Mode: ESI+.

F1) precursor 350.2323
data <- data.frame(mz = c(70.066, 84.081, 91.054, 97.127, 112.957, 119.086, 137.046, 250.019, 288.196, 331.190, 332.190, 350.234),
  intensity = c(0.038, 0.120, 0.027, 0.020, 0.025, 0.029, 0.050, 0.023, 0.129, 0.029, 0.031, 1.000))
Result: Ion formula probably C20H32NO4+. (p = 0.86). RT 191 s.
Peak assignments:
70.066 C4H8N+
84.081 C5H10N+
91.054 C7H7+
119.086 C9H11+
288.196 C18H26NO2+
350.234 C20H32NO4+ (precursor)
Ranked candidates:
0.09 CN(C(=O)OC(C)(C)C)C1(COCCCOCc2ccccc2)CC1 as [M+H]+
0.06 Cc1ccc(O)cc1C12CCN(C)C(C)C1C(O)CC(OCCO)C2 as [M+H]+
0.04 COC(CN(C)CC1C(=O)OC2CC3(C)CCCC4(CO4)C3CC21)OC as [M+H-H2O]+
0.81 other

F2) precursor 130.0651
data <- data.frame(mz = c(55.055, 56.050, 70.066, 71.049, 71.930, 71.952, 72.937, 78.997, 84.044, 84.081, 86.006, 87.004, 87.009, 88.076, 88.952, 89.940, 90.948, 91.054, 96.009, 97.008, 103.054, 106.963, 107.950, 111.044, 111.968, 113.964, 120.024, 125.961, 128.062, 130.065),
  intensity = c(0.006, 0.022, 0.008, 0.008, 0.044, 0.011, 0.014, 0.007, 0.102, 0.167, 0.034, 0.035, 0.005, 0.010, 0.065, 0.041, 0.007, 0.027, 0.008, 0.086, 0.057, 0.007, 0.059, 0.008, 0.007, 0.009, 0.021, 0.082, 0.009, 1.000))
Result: Composition C9H8N+; not identified further. This scan alone may not settle the call. RT 191 s.

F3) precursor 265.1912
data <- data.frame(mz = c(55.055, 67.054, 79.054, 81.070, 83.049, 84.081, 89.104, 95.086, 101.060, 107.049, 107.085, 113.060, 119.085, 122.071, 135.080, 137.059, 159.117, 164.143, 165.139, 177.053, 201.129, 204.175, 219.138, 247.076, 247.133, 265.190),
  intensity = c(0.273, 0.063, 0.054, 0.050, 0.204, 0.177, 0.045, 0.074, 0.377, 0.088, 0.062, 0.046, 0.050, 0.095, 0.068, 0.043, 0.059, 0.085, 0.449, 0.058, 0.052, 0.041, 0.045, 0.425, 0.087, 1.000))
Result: Composition C15H25N2O2+; not identified further. This scan alone may not settle the call. (p = 0.91). RT 191 s.
Peak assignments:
55.055 C4H7+
67.054 C5H7+
79.054 C6H7+
81.070 C6H9+
83.049 C5H7O+
84.081 C5H10N+
95.086 C7H11+
101.060 C5H9O2+
107.049 C7H7O+
107.085 C8H11+
113.060 C6H9O2+
119.085 C9H11+
135.080 C9H11O+
137.059 C8H9O2+
159.117 C12H15+
164.143 C11H18N+
165.139 C10H17N2+
204.175 C14H22N+
219.138 C14H19O2+
265.190 C15H25N2O2+ (precursor)
Ranked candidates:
0.19 Ketobemidone, CCC(=O)C1(c2cccc(O)c2)CCN(C)CC1 as [M+NH4]+
0.10 Methoxetamine, CCNC1(c2cccc(OC)c2)CCCCC1=O as [M+NH4]+
0.04 Sophoranol, O=C1CCCC2C3CCCN4CCCC(O)(CN12)C34 as [M+H]+
0.04 O=C1CCCC2(O)C3CCCN4CCCC(CN12)C34 as [M+H]+
0.04 6.beta.-Hydroxylupanine, O=C1CCCC2C3CC(C4CCCCN4C3)C(O)N12 as [M+H]+
0.59 other

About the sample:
Sample origin: Mus musculus
Mass spectrometer: Q Exactive
Extract: methanol-water (1:1)
Time: surgery
Treatment: BBS (control)
Material: stool
Sleep: sleep deprivation
Latitude and longitude as deposited: 42.06 N, 87.67 W
Method: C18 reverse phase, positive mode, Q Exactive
Strain: C57BL/6N
Study: ONR Primary - Stool
